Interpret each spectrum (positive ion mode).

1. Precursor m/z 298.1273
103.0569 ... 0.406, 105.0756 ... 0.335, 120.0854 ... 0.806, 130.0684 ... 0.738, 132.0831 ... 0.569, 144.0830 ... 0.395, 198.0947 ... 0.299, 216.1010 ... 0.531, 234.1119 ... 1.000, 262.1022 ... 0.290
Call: Composition C14H20NO6+; not identified further. A better scan would help confirm this. Much of the strong signal is not assigned to this ion. RT = 1.0 min

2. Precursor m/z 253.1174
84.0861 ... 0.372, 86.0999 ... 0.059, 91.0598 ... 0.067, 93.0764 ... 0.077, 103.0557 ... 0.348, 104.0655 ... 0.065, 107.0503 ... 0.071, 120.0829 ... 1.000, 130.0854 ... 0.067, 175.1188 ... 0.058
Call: Tentative composition C12H17N2O4+. A better scan would help confirm this. Much of the strong signal is not assigned to this ion. RT = 1.6 min

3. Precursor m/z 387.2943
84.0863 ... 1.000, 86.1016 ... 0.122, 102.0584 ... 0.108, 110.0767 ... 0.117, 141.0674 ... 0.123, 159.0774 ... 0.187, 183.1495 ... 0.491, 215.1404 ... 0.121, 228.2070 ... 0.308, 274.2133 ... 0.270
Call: Composition C19H39N4O4+; not identified further. A better scan would help confirm this. Much of the strong signal is not assigned to this ion. RT = 2.1 min

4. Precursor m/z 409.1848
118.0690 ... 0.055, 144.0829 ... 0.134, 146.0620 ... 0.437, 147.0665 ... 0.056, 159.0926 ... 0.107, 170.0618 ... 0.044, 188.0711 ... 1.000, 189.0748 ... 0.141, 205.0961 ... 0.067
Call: Likely formula C22H24N4O4 ([M+H]+, ion C22H25N4O4+). A better scan would help confirm this. (p = 0.88). RT = 2.1 min.
Peaks:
- 188.0711 C11H10NO2+
- 159.0926 C10H11N2+

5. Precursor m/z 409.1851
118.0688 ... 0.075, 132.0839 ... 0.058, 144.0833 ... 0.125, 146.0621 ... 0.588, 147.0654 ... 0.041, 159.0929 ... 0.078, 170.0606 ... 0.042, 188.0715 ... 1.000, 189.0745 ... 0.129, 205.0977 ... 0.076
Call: Likely formula C22H24N4O4 ([M+H]+, ion C22H25N4O4+). A better scan would help confirm this. (p = 0.88). RT = 2.2 min.
Peaks:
- 205.0977 C11H13N2O2+
- 188.0715 C11H10NO2+
- 170.0606 C11H8NO+

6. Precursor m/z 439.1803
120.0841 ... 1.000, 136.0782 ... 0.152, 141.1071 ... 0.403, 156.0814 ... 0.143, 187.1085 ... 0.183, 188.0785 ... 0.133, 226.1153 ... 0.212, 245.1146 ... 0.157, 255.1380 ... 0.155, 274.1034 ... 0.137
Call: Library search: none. Formula: undetermined. Fragments with one fitting formula: 156.0814 C11H10N+. RT = 2.2 min

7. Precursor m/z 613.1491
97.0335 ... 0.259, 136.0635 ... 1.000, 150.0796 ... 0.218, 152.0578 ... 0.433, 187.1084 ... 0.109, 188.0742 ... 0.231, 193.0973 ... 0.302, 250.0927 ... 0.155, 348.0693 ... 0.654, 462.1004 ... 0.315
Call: Tentatively Nc1nc2c(ncn2C2OC(CO)C(OP(=O)(O)OCC3OC(n4cnc5c(N)ncnc54)C(O)C3O)C2O)c(=O)[nH]1 or a related isomer (C20H25N10O11P, [M+H]+). Class: Purine nucleotides. (p = 0.50). RT = 2.2 min.
Peaks:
- 193.0973 C10H13N2O2+
- 187.1084 C8H15N2O3+
Ranked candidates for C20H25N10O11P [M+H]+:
- 0.21 Nc1nc2c(ncn2C2OC(COP(=O)(O)OC3C(CO)OC(n4cnc5c(N)ncnc54)C3O)C(O)C2O)c(=O)[nH]1
- 0.18 Nc1nc2c(ncn2C2OC(CO)C(OP(=O)(O)OCC3OC(n4cnc5c(N)ncnc54)C(O)C3O)C2O)c(=O)[nH]1
- 0.14 Nc1nc2c(ncn2C2OC(CO)C(O)C2OP(=O)(O)OCC2OC(n3cnc4c(N)ncnc43)C(O)C2O)c(=O)[nH]1
- 0.47 other

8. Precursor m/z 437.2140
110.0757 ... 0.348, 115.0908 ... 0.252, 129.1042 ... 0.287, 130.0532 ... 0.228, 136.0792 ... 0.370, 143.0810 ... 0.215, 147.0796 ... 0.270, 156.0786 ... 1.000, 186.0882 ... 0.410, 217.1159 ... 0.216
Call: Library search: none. Formula: undetermined. Fragments with one fitting formula: 143.0810 C6H11N2O2+. RT = 2.4 min

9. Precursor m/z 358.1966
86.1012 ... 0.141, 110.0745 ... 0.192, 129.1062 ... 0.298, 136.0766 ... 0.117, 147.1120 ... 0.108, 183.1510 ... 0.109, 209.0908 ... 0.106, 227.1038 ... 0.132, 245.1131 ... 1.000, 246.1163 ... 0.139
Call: Likely formula C16H27N3O6 ([M+H]+, ion C16H28N3O6+). A better scan would help confirm this. (p = 0.73). RT = 2.5 min.
Peaks:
- 245.1131 C10H17N2O5+
- 147.1120 C6H15N2O2+
- 136.0766 C8H10NO+
Ranked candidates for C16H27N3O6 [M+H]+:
- 0.11 Leu-Pro-Glu, CC(C)CC(N)C(=O)N1CCCC1C(=O)NC(CCC(=O)O)C(=O)O
- 0.11 Ile-Glu-Pro, CCC(C)C(N)C(=O)NC(CCC(=O)O)C(=O)N1CCCC1C(=O)O
- 0.06 Ile-Pro-Glu, CCC(C)C(N)C(=O)N1CCCC1C(=O)NC(CCC(=O)O)C(=O)O
- 0.04 Leu-Glu-Pro, CC(C)CC(N)C(=O)NC(CCC(=O)O)C(=O)N1CCCC1C(=O)O
- 0.68 other

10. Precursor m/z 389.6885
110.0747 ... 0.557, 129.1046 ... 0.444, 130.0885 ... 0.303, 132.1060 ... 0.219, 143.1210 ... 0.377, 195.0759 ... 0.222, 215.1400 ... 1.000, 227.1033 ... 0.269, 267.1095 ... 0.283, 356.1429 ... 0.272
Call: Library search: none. Formula: undetermined. RT = 2.5 min

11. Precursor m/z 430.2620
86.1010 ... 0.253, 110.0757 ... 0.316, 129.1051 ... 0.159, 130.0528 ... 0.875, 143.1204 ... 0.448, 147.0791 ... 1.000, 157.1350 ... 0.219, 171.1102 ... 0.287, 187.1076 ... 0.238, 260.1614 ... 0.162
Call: Likely formula C19H35N5O6 ([M+H]+, ion C19H36N5O6+). (p = 0.87). RT = 2.6 min.
Peaks:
- 260.1614 C11H22N3O4+
- 187.1076 C8H15N2O3+
- 147.0791 C8H9N3+•
- 130.0528 C8H6N2+•

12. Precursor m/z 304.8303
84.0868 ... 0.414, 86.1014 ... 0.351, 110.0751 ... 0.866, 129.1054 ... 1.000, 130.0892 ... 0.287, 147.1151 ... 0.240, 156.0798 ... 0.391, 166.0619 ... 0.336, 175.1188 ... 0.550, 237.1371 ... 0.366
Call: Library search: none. Formula: undetermined. RT = 2.6 min

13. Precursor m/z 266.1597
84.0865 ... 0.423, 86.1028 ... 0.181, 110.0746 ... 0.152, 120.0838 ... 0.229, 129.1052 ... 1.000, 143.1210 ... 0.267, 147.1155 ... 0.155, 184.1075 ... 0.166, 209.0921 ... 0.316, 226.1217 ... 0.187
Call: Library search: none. Formula: undetermined. RT = 2.6 min

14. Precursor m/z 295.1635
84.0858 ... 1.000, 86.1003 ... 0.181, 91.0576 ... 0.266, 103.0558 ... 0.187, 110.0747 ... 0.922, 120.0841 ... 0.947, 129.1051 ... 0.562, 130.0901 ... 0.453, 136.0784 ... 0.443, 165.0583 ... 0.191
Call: Likely formula C15H22N2O4 ([M+H]+, ion C15H23N2O4+). Much of the strong signal is not assigned to this ion. RT = 2.7 min

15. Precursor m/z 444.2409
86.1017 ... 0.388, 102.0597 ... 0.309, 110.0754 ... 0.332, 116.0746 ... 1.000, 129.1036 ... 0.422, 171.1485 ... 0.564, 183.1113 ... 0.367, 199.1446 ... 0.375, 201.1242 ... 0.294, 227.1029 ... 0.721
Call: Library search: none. Formula: undetermined. RT = 2.7 min

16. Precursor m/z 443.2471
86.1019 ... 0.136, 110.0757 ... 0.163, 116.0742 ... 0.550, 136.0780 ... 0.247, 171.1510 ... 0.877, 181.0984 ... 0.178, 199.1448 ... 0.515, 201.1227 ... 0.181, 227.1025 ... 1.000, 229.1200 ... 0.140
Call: Composition C20H35N4O7+; not identified further. A better scan would help confirm this. RT = 2.7 min

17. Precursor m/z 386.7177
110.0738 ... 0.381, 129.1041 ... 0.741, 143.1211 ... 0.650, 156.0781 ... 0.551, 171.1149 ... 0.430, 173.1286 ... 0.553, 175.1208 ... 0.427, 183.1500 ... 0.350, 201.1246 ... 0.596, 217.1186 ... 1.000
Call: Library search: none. Formula: undetermined. Fragments with one fitting formula: 173.1286 C8H17N2O2+. RT = 2.7 min

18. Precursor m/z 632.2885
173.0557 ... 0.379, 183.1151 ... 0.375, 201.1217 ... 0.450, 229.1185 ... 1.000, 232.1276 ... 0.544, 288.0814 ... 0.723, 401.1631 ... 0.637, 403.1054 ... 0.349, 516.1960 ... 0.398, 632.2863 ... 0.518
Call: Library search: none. Formula: undetermined. Fragments with one fitting formula: 173.0557 C6H9N2O4+. RT = 2.8 min

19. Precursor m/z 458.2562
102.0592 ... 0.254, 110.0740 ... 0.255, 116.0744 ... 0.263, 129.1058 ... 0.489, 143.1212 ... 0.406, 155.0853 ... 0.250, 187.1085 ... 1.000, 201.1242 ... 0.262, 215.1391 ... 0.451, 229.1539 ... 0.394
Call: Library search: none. Formula: undetermined. Fragments with one fitting formula: 155.0853 C12H11+. RT = 2.8 min

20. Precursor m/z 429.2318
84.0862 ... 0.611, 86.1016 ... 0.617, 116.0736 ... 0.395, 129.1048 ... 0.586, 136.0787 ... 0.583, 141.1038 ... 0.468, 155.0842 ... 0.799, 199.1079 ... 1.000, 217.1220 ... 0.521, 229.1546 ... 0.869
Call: Tentative composition C19H33N4O7+. A better scan would help confirm this. RT = 2.8 min

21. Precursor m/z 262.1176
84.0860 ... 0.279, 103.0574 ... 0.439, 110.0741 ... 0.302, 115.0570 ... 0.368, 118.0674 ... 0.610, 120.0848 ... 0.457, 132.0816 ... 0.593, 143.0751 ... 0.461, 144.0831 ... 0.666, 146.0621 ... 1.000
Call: Composition C13H16N3O3+; not identified further. Much of the strong signal is not assigned to this ion. RT = 2.8 min

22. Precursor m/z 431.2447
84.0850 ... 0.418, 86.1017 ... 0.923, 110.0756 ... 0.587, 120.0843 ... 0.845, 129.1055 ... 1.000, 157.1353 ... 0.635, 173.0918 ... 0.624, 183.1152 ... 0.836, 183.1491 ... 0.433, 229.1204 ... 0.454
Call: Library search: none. Formula: undetermined. Fragments with one fitting formula: 173.0918 C7H13N2O3+. RT = 2.8 min

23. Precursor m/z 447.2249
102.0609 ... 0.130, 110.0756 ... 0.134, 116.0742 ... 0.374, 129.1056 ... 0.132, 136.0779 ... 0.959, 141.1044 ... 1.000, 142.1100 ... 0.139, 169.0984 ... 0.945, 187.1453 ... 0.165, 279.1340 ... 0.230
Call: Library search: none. Formula: undetermined. RT = 2.9 min

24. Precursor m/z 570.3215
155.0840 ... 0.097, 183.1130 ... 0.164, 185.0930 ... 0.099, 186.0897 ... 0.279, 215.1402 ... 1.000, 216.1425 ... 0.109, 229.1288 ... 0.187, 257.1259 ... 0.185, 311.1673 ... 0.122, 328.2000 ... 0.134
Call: Likely formula C25H43N7O8 ([M+H]+, ion C25H44N7O8+). RT = 2.9 min

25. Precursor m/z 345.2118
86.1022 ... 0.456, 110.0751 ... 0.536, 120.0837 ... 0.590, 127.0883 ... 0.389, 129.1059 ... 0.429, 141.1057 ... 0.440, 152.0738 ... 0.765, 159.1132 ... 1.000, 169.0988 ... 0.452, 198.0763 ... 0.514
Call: Composition C15H29N4O5+; not identified further. A better scan would help confirm this. Much of the strong signal is not assigned to this ion. RT = 2.9 min

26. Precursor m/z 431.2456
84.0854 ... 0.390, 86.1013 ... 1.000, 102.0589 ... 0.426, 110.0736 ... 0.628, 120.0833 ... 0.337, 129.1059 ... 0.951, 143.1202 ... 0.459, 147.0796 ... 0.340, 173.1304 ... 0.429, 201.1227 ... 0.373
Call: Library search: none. Formula: undetermined. RT = 2.9 min

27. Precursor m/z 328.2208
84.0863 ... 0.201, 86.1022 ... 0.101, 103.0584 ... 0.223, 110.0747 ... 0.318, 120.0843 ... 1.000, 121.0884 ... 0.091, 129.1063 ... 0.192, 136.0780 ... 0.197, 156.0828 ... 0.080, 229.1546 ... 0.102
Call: Tentative composition C16H30N3O4+. A better scan would help confirm this. Much of the strong signal is not assigned to this ion. RT = 3.0 min

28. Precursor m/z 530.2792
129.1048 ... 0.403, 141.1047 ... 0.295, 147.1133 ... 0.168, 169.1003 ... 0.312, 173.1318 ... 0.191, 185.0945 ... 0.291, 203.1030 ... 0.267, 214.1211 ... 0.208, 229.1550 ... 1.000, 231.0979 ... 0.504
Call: Likely formula C23H39N5O9 ([M+H]+, ion C23H40N5O9+). Class: Polypeptides. A better scan would help confirm this. (p = 0.88). RT = 3.0 min.
Peaks:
- 231.0979 C9H15N2O5+
- 229.1550 C11H21N2O3+
- 214.1211 C12H14N4+•
- 203.1030 C8H15N2O4+
- 185.0945 C11H11N3+•
- 173.1318 C13H17+
- 169.1003 C13H13+
- 147.1133 C6H15N2O2+

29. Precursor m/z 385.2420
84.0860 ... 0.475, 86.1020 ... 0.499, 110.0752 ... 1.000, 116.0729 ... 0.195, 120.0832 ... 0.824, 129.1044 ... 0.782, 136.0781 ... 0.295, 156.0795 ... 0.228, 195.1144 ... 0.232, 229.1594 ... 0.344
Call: Tentative composition C18H33N4O5+. This spectrum alone may not be enough to confirm it. Much of the strong signal is not assigned to this ion. RT = 3.2 min

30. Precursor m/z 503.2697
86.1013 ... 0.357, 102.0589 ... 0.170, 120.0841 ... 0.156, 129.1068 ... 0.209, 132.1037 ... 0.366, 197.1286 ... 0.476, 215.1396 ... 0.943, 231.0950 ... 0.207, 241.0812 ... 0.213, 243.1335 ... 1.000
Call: Tentative composition C22H39N4O9+. (p = 0.69). RT = 3.2 min.
Peaks:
- 243.1335 C11H19N2O4+
- 241.0812 C10H13N2O5+
- 215.1396 C10H19N2O3+
- 197.1286 C10H17N2O2+
Ranked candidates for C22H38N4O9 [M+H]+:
- 0.15 CC(C)CC(N)C(=O)NC(CCC(=O)O)C(=O)NC(CCC(=O)O)C(=O)NC(CC(C)C)C(=O)O
- 0.85 other

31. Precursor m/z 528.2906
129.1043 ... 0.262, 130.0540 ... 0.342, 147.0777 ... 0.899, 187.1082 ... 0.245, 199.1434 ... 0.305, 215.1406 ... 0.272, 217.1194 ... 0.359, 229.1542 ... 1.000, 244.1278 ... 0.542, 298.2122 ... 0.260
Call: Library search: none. Formula: undetermined. RT = 3.2 min

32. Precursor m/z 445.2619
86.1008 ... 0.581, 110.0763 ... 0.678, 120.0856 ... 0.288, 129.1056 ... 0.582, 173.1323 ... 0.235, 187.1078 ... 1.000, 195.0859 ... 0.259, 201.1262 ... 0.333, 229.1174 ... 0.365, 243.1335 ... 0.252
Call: Likely formula C20H36N4O7 ([M+H]+, ion C20H37N4O7+). A better scan would help confirm this. (p = 0.73). RT = 3.3 min.
Peaks:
- 243.1335 C11H19N2O4+
- 229.1174 C10H17N2O4+
- 201.1262 C12H15N3+•
- 195.0859 C7H15O6+
- 187.1078 C8H15N2O3+
- 173.1323 C13H17+

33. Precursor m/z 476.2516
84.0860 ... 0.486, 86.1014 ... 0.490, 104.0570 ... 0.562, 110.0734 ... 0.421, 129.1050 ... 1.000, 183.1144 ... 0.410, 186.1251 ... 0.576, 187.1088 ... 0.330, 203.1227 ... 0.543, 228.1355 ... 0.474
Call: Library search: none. Formula: undetermined. RT = 3.3 min

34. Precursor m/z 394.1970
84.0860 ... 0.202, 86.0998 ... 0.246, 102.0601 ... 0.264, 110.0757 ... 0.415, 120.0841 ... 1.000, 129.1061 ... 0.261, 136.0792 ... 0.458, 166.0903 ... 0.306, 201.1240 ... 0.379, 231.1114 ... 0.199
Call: Composition C19H28N3O6+; not identified further. A better scan would help confirm this. Much of the strong signal is not assigned to this ion. RT = 3.3 min

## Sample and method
Sample origin: Mus musculus
Mass spectrometer: maXis 4G
Extract: methanol-water (7:3)
Treatment: glycocholic acid gavage
Material: duodenum
Project: Bile acids gavage experiment
Accession: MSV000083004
